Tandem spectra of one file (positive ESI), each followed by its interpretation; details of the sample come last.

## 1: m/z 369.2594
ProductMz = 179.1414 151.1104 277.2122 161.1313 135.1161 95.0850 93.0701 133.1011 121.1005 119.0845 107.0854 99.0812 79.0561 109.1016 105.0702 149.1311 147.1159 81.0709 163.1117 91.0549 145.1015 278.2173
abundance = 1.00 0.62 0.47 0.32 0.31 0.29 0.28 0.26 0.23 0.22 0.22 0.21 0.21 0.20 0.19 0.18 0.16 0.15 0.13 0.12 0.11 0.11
Likely formula C21H36O5 ([M+H]+, ion C21H37O5+). A better scan would help confirm this. Estimated probability 0.73. Elutes at 379 s.

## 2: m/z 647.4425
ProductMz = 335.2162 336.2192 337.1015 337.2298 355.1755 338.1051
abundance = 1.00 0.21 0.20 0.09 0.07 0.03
Tentative composition C36H64NaO8+. A better scan would help confirm this. Estimated probability 0.84. Elutes at 353 s.

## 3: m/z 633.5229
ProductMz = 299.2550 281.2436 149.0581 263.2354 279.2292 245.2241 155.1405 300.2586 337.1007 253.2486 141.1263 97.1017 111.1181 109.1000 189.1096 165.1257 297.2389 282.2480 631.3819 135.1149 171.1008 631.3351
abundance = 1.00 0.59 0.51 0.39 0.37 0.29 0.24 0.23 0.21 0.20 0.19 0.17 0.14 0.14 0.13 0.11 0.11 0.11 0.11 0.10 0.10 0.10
Tentative composition C36H73O8+. A better scan would help confirm this. Estimated probability 0.74. Elutes at 374 s.

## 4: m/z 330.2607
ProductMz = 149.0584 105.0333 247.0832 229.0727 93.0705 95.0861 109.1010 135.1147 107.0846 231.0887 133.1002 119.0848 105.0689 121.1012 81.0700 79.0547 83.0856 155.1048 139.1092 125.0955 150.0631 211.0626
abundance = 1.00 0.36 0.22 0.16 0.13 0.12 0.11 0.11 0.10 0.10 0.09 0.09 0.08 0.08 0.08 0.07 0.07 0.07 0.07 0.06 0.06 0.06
Tentative composition C18H36NO4+. A better scan would help confirm this. Estimated probability 0.81. Elutes at 353 s.

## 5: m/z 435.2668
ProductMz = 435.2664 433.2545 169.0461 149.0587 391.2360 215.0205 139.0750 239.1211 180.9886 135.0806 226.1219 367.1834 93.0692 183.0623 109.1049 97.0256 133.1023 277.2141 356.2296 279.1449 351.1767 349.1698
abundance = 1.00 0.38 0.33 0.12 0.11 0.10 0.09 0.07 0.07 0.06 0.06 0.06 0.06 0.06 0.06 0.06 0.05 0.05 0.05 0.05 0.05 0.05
Tentative composition C23H40NaO6+. Another ion of the same compound would help confirm this. Estimated probability 0.80. Elutes at 376 s.

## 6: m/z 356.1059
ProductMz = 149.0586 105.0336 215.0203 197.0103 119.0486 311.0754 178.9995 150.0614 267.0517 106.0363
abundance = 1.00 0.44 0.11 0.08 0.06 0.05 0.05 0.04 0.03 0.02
Formula candidates: C15H19FN3O4S+ (score 0.46, explains 100%); C12H19N3NaO8+ (score 0.27, explains 92%). Elutes at 364 s.

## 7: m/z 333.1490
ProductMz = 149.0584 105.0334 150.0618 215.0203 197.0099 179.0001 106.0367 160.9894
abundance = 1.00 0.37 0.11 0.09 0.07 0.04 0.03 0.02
[M+NH4]+ of C18H18O5, probably Diethylene glycol dibenzoate, O=C(OCCOCCOC(=O)c1ccccc1)c1ccccc1. What was isolated is the M+1 isotope of that ion. Estimated probability 0.71. Elutes at 363 s.

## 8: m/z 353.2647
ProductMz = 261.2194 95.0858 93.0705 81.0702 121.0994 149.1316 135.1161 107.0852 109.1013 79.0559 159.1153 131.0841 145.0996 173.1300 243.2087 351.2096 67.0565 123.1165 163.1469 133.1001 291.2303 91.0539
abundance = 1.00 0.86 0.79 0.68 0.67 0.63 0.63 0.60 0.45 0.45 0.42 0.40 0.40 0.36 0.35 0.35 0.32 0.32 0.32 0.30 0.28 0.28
Tentatively the lipid MG 18:3 (C21H36O4, [M+H]+). Estimated probability 0.56. Elutes at 370 s.

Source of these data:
Sample origin: Homo sapiens
MS platform: maXis
Preparation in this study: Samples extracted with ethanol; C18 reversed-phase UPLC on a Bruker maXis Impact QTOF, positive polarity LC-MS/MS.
Method: C18 RP-UPLC maXis Impact positive mode
Clinical group: healthy late preterm infant
Material: oral cavity swab
Accession: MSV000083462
